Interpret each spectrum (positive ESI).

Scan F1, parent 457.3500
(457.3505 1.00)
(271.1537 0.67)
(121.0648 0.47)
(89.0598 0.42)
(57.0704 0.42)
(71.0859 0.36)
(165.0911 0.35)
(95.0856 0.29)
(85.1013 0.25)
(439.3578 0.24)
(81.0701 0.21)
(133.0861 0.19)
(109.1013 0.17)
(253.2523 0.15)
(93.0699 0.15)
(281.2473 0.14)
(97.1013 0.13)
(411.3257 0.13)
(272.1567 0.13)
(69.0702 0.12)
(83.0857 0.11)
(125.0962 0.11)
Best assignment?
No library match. Candidate ion formulas, none certain: C26H49O6+, score 0.20. Low-mass fragments fit 133.0861 C6H13O3+, 109.1013 C8H13+, 97.1013 C7H13+, 95.0856 C7H11+, 93.0699 C7H9+, 89.0598 C4H9O2+, 85.1013 C6H13+, 83.0857 C6H11+, 81.0701 C6H9+, 71.0859 C5H11+, 69.0702 C5H9+, 57.0704 C4H9+. Commonly read as 133.0861 (polyethylene glycol unit), 89.0598 (polyethylene glycol unit), though other structures fit. Observed at 5.0 min.

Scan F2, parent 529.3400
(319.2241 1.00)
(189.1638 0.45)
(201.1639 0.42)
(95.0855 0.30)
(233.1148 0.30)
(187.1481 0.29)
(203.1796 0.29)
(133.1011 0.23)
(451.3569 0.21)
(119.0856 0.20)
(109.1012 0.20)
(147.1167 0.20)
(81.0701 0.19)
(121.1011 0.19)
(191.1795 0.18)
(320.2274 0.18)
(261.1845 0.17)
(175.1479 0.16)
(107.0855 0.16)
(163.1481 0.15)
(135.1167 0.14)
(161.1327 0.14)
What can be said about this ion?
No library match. No confident formula. Low-mass fragments fit 163.1481 C12H19+, 161.1327 C12H17+, 147.1167 C11H15+, 135.1167 C10H15+, 133.1011 C10H13+, 119.0856 C9H11+, 109.1012 C8H13+, 107.0855 C8H11+, 95.0855 C7H11+, 81.0701 C6H9+. Observed at 5.0 min.

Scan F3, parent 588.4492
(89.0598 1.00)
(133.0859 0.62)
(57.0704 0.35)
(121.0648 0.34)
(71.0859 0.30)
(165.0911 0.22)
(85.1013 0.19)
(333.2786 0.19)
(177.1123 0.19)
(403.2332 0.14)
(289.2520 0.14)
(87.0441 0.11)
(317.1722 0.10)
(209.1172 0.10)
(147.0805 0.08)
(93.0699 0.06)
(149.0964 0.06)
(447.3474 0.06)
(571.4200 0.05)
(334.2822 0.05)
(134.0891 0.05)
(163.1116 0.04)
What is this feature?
Tentatively CCCCCCCCCCCCc1ccc(OCCOCCOCCOCCOCCOCCOCCO)cc1 or a related isomer (C32H58O8, [M+NH4]+). Observed at 5.0 min.
Assigned peaks: 571.4200: C32H59O8+ (loss of NH3); 403.2332: C20H35O8+ (loss of C12H27N); 289.2520: C20H33O+; 209.1172: C12H17O3+; 165.0911: C10H13O2+; 163.1116: C11H15O+; 149.0964: C10H13O+; 147.0805: C10H11O+; 121.0648: C8H9O+; 93.0699: C7H9+; 87.0441: C4H7O2+; 85.1013: C6H13+; 71.0859: C5H11+; 57.0704: C4H9+
Ranked candidates for C32H58O8 [M+NH4]+: CCCCCCCCCCCCc1ccc(OCCOCCOCCOCCOCCOCCOCCO)cc1, p=9%; CCCCCCCCCCC(C)c1ccc(OCCOCCOCCOCCOCCOCCOCCO)cc1 (in silico), p=3%; not listed, p=88%

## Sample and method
Organism or sample type: Homo sapiens
Mass spectrometer: Q Exactive
Study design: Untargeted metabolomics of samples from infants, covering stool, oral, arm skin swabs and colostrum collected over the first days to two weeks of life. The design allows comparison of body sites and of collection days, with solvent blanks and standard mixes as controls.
Sample: material: arm skin swab; extract: ethanol-water (9:1); time: day 1; method: C18 reverse phase, positive ESI, Q Exactive
Tags: SEED, untargeted metabolomics, fecal
